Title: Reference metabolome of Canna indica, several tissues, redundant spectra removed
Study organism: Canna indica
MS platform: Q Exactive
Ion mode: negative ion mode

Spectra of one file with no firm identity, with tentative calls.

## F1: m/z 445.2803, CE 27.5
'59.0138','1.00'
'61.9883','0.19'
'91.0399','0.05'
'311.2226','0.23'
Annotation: Ion formula probably C23H41O8-. Estimated probability 0.73.
Fragment ions: 59.0138 C2H3O2-; 91.0399 C3H7O3-

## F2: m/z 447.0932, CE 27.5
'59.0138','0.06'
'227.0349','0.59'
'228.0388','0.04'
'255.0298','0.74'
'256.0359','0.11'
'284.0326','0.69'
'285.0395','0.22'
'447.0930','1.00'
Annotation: [M-H]- of C21H20O11; probably Kaempferol-3-O-glucoside, O=c1c(OC2OC(CO)C(O)C(O)C2O)c(-c2ccc(O)cc2)oc2cc(O)cc(O)c12 or a near isomer. Class: Flavonoids. Estimated probability 0.86.
Fragment ions: 59.0138 C2H3O2-; 227.0349 C13H7O4-; 447.0930 C21H19O11- precursor
Chance of each structure for C21H20O11 [M-H]-: Kaempferol-3-O-glucoside, O=c1c(OC2OC(CO)C(O)C(O)C2O)c(-c2ccc(O)cc2)oc2cc(O)cc(O)c12 (0.86); not listed (0.14)

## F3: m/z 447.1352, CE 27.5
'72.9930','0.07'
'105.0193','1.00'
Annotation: Low-mass fragments fit 105.0193 C3H5O4-, 72.9930 C2HO3-.

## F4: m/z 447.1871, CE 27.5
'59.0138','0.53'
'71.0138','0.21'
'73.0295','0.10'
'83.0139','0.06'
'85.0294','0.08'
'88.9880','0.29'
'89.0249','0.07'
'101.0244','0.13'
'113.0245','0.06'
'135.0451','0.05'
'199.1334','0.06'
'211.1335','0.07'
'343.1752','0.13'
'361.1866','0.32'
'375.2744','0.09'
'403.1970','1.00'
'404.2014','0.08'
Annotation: C20H31O11-; most likely C20H32O11 as [M-H]-. No structure assigned.

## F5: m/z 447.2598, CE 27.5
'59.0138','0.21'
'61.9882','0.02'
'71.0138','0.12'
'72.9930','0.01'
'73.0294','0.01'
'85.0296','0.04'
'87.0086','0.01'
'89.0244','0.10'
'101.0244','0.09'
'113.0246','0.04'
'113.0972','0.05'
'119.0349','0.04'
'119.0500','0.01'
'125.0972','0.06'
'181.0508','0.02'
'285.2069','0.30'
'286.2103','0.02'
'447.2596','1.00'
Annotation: C22H39O9-; most likely C22H40O9 as [M-H]-. No structure assigned. Estimated probability 0.97.
Fragment ions: 59.0138 C2H3O2-; 71.0138 C3H3O2-; 72.9930 C2HO3-; 73.0294 C3H5O2-; 85.0296 C4H5O2-; 87.0086 C3H3O3-; 89.0244 C3H5O3-; 101.0244 C4H5O3-; 113.0246 C5H5O3-; 113.0972 C7H13O-; 119.0349 C4H7O4-; 119.0500 C8H7O-; 125.0972 C8H13O-; 181.0508 C9H9O4-; 447.2596 C22H39O9- precursor

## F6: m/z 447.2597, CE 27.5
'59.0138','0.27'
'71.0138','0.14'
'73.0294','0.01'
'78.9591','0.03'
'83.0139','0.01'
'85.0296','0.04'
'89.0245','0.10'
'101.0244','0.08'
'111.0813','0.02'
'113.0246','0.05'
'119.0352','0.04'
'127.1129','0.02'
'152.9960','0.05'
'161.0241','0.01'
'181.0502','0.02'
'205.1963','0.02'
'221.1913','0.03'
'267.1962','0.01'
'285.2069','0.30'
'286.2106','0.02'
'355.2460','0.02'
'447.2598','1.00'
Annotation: C22H39O9-; most likely C22H40O9 as [M-H]-. No structure assigned. Estimated probability 0.97.
Fragment ions: 59.0138 C2H3O2-; 71.0138 C3H3O2-; 73.0294 C3H5O2-; 83.0139 C4H3O2-; 85.0296 C4H5O2-; 89.0245 C3H5O3-; 101.0244 C4H5O3-; 111.0813 C7H11O-; 113.0246 C5H5O3-; 119.0352 C4H7O4-; 127.1129 C8H15O-; 161.0241 C9H5O3-; 205.1963 C15H25-; 221.1913 C15H25O-; 447.2598 C22H39O9- precursor

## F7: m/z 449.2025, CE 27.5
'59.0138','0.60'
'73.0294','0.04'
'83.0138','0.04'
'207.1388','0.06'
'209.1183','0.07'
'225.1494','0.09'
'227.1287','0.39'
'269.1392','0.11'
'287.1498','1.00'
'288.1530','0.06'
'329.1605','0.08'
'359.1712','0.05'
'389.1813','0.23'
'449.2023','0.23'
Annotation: Composition C20H33O11-; not identified further.

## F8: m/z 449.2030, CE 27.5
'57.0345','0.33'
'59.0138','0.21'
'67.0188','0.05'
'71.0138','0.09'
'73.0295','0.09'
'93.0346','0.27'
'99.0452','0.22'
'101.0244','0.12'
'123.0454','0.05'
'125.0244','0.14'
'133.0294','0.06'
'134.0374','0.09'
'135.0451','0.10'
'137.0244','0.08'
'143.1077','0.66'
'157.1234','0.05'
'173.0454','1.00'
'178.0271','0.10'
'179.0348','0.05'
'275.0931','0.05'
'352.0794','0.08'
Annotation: Ion formula probably C20H33O11-. Estimated probability 0.83.
Fragment ions: 57.0345 C3H5O-; 59.0138 C2H3O2-; 67.0188 C4H3O-; 71.0138 C3H3O2-; 73.0295 C3H5O2-; 93.0346 C6H5O-; 99.0452 C5H7O2-; 101.0244 C4H5O3-; 123.0454 C7H7O2-; 125.0244 C6H5O3-; 133.0294 C8H5O2-; 135.0451 C8H7O2-; 137.0244 C7H5O3-; 143.1077 C8H15O2-; 157.1234 C9H17O2-; 173.0454 C7H9O5-; 178.0271 C9H6O4-•; 179.0348 C9H7O4-

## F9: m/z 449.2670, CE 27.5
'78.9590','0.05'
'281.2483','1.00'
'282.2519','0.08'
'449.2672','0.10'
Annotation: C22H42O7P-; most likely C22H43O7P as [M-H]-. No structure assigned.

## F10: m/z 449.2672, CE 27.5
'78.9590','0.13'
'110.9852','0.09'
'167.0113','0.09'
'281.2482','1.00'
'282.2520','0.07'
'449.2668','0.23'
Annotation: Composition C22H42O7P-; not identified further.

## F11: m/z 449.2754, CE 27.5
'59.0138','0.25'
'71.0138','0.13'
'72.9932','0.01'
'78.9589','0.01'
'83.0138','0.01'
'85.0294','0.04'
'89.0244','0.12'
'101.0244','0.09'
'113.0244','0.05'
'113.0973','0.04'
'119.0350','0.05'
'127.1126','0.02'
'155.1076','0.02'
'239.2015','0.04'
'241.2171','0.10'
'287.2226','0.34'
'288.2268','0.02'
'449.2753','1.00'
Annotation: C22H41O9-; most likely C22H42O9 as [M-H]-. No structure assigned. Estimated probability 0.99.
Fragment ions: 59.0138 C2H3O2-; 71.0138 C3H3O2-; 72.9932 C2HO3-; 83.0138 C4H3O2-; 85.0294 C4H5O2-; 89.0244 C3H5O3-; 101.0244 C4H5O3-; 113.0244 C5H5O3-; 113.0973 C7H13O-; 119.0350 C4H7O4-; 127.1126 C8H15O-; 155.1076 C9H15O2-; 449.2753 C22H41O9- precursor

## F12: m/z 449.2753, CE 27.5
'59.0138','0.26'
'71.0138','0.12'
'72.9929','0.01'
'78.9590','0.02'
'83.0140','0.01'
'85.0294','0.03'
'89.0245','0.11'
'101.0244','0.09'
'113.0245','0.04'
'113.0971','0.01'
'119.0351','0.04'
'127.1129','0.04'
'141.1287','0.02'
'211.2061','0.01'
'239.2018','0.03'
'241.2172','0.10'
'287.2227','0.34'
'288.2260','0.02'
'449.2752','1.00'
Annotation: C22H41O9-; most likely C22H42O9 as [M-H]-. No structure assigned. Estimated probability 0.99.
Fragment ions: 59.0138 C2H3O2-; 71.0138 C3H3O2-; 72.9929 C2HO3-; 83.0140 C4H3O2-; 85.0294 C4H5O2-; 89.0245 C3H5O3-; 101.0244 C4H5O3-; 113.0245 C5H5O3-; 113.0971 C7H13O-; 119.0351 C4H7O4-; 127.1129 C8H15O-; 141.1287 C9H17O-; 239.2018 C15H27O2-; 241.2172 C15H29O2-; 449.2752 C22H41O9- precursor

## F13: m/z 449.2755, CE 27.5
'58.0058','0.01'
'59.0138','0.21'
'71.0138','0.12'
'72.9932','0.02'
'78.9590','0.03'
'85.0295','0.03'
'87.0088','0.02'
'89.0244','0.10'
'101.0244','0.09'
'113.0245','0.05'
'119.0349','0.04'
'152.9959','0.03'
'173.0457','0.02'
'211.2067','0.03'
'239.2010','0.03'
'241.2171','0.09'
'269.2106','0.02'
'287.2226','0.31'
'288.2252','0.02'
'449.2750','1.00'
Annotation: C22H41O9-; most likely C22H42O9 as [M-H]-. No structure assigned. Estimated probability 0.99.
Fragment ions: 59.0138 C2H3O2-; 71.0138 C3H3O2-; 72.9932 C2HO3-; 85.0295 C4H5O2-; 87.0088 C3H3O3-; 89.0244 C3H5O3-; 101.0244 C4H5O3-; 113.0245 C5H5O3-; 119.0349 C4H7O4-; 173.0457 C7H9O5-; 211.2067 C14H27O-; 449.2750 C22H41O9- precursor

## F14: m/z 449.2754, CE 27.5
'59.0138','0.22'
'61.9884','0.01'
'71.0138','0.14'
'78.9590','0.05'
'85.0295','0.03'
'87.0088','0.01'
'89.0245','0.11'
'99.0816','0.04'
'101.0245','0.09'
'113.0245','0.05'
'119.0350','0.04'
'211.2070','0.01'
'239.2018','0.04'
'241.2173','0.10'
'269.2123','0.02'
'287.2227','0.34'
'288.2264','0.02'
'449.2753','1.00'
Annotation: C22H41O9-; most likely C22H42O9 as [M-H]-. No structure assigned. Estimated probability 0.99.
Fragment ions: 59.0138 C2H3O2-; 71.0138 C3H3O2-; 85.0295 C4H5O2-; 87.0088 C3H3O3-; 89.0245 C3H5O3-; 99.0816 C6H11O-; 101.0245 C4H5O3-; 113.0245 C5H5O3-; 119.0350 C4H7O4-; 211.2070 C14H27O-; 239.2018 C15H27O2-; 241.2173 C15H29O2-; 269.2123 C16H29O3-; 449.2753 C22H41O9- precursor

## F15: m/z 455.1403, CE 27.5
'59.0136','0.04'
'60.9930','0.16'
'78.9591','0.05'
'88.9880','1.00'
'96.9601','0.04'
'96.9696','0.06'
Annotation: Ranked ion formulas (unconfirmed): C20H28N2O6PS-, score 0.19.

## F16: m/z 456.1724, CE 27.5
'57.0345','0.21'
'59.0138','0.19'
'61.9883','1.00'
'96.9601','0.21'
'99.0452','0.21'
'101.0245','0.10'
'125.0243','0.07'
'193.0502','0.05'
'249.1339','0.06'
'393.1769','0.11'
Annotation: Ion formula probably C17H30NO13-. Estimated probability 0.68.
Fragment ions: 57.0345 C3H5O-; 59.0138 C2H3O2-; 99.0452 C5H7O2-; 101.0245 C4H5O3-; 125.0243 C6H5O3-

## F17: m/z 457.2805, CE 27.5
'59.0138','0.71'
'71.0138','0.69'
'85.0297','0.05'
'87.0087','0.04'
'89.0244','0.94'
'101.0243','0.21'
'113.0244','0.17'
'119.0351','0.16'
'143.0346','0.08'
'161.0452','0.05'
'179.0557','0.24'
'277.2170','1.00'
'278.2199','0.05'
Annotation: Ion formula probably C24H41O8-. Estimated probability 0.60.
Fragment ions: 59.0138 C2H3O2-; 71.0138 C3H3O2-; 85.0297 C4H5O2-; 87.0087 C3H3O3-; 89.0244 C3H5O3-; 101.0243 C4H5O3-; 113.0244 C5H5O3-; 119.0351 C4H7O4-; 143.0346 C6H7O4-; 161.0452 C6H9O5-

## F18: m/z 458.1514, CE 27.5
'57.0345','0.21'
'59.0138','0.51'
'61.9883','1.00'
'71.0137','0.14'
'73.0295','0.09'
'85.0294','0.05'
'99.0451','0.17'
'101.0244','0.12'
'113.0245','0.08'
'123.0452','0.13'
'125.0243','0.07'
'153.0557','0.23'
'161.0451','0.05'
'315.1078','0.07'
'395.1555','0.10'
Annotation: Ion formula probably C16H28NO14-. Estimated probability 0.83.
Fragment ions: 57.0345 C3H5O-; 59.0138 C2H3O2-; 71.0137 C3H3O2-; 73.0295 C3H5O2-; 85.0294 C4H5O2-; 99.0451 C5H7O2-; 101.0244 C4H5O3-; 113.0245 C5H5O3-; 123.0452 C7H7O2-; 125.0243 C6H5O3-; 153.0557 C8H9O3-

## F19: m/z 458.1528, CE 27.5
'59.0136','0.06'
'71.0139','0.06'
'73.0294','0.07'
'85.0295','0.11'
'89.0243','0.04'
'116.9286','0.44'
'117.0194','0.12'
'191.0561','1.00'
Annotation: Low-mass fragments fit 85.0295 C4H5O2-, 73.0294 C3H5O2-, 71.0139 C3H3O2-, 59.0136 C2H3O2-.

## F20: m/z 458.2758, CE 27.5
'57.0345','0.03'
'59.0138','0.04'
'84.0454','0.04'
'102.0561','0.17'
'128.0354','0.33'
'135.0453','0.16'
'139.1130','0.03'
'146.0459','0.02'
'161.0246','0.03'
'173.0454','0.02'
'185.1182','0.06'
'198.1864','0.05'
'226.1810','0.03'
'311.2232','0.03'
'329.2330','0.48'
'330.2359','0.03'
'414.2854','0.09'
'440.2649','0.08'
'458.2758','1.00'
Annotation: Composition C23H40NO8-; not identified further. Estimated probability 0.99.
Fragment ions: 57.0345 C3H5O-; 59.0138 C2H3O2-; 84.0454 C4H6NO-; 102.0561 C4H8NO2-; 128.0354 C5H6NO3-; 135.0453 C8H7O2-; 139.1130 C9H15O-; 146.0459 C5H8NO4-; 161.0246 C9H5O3-; 173.0454 C7H9O5-; 185.1182 C10H17O3-; 198.1864 C12H24NO-; 311.2232 C18H31O4-; 458.2758 C23H40NO8- precursor

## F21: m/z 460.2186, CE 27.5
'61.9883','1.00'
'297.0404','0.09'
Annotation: Ion formula probably C21H34NO10-. Estimated probability 0.76.

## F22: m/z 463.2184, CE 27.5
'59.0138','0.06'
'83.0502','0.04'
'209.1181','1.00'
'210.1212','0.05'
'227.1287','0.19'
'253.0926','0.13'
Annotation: C21H35O11-; most likely C21H36O11 as [M-H]-. No structure assigned. Estimated probability 0.86.
Fragment ions: 59.0138 C2H3O2-; 83.0502 C5H7O-; 209.1181 C12H17O3-
